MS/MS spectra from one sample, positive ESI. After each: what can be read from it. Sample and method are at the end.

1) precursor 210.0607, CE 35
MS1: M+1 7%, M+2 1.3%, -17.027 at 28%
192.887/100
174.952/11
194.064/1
Reads as inorganic or metal-containing ion. This scan alone may not settle the call. Estimated probability 0.78. Retention 537 s.

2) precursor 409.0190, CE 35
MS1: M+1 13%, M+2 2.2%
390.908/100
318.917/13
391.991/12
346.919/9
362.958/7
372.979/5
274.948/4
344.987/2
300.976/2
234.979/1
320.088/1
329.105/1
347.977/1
Reads as inorganic or metal-containing ion. This scan alone may not settle the call. Estimated probability 0.78. Retention 536 s.

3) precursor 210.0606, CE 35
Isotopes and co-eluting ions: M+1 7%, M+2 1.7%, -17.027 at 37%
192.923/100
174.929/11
Reads as inorganic or metal-containing ion. This scan alone may not settle the call. Estimated probability 0.78. Retention 544 s.

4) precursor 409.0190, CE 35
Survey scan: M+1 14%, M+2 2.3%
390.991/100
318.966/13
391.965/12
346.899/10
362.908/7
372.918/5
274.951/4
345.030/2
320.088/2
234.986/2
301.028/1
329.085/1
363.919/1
Reads as inorganic or metal-containing ion. This scan alone may not settle the call. Estimated probability 0.78. Retention 545 s.

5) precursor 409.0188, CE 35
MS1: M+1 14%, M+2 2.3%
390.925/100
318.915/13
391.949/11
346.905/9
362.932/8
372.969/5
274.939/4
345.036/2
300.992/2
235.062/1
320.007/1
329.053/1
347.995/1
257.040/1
Reads as inorganic or metal-containing ion. This scan alone may not settle the call. Estimated probability 0.78. Retention 539 s.

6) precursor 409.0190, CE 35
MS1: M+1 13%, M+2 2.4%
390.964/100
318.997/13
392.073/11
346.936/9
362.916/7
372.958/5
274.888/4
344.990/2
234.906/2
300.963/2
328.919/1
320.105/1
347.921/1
Reads as inorganic or metal-containing ion. This scan alone may not settle the call. Estimated probability 0.78. Retention 538 s.

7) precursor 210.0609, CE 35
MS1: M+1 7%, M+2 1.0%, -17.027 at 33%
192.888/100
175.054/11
Reads as inorganic or metal-containing ion. This scan alone may not settle the call. Estimated probability 0.78. Retention 543 s.

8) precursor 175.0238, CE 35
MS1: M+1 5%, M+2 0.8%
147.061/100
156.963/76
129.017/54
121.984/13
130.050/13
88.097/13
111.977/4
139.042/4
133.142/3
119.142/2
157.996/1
Reads as inorganic or metal-containing ion. This scan alone may not settle the call. Estimated probability 0.78. Retention 544 s.

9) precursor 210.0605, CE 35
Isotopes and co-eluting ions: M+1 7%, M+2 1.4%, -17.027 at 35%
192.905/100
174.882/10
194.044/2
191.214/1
Reads as inorganic or metal-containing ion. This scan alone may not settle the call. Estimated probability 0.78. Retention 548 s.

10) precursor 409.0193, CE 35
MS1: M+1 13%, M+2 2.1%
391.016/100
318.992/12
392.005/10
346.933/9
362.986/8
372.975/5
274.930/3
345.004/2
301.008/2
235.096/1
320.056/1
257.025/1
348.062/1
Reads as inorganic or metal-containing ion. This scan alone may not settle the call. Estimated probability 0.78. Retention 543 s.

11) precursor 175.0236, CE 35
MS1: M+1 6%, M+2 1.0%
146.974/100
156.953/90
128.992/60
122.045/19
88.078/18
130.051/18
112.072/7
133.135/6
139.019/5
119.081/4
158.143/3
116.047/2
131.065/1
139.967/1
Reads as inorganic or metal-containing ion. This scan alone may not settle the call. Estimated probability 0.78. Retention 542 s.

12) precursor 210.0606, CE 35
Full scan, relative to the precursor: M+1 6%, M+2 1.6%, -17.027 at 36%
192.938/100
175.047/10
Reads as inorganic or metal-containing ion. This scan alone may not settle the call. Estimated probability 0.78. Retention 546 s.

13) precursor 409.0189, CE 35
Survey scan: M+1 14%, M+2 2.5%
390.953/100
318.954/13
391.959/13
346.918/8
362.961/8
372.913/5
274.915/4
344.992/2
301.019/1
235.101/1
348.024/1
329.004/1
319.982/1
Reads as inorganic or metal-containing ion. This scan alone may not settle the call. Estimated probability 0.78. Retention 546 s.

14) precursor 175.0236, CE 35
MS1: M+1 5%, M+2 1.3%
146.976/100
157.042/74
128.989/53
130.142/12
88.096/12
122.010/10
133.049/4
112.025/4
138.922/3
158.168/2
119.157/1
Reads as inorganic or metal-containing ion. This scan alone may not settle the call. Estimated probability 0.78. Retention 540 s.

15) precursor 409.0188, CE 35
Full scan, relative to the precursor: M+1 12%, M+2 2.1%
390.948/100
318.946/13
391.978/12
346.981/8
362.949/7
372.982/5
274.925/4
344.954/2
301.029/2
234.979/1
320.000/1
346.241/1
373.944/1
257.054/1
Reads as inorganic or metal-containing ion. This scan alone may not settle the call. Estimated probability 0.78. Retention 548 s.

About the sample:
Listed for the study as a whole: Jatropha curcas, blank sample
Acquired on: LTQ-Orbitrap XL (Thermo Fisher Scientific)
Sample: dev stage: stage 2; tissue: fruit; organism: Jatropha curcas; isolate: KDRI2022_SE15_JC0002
Dataset: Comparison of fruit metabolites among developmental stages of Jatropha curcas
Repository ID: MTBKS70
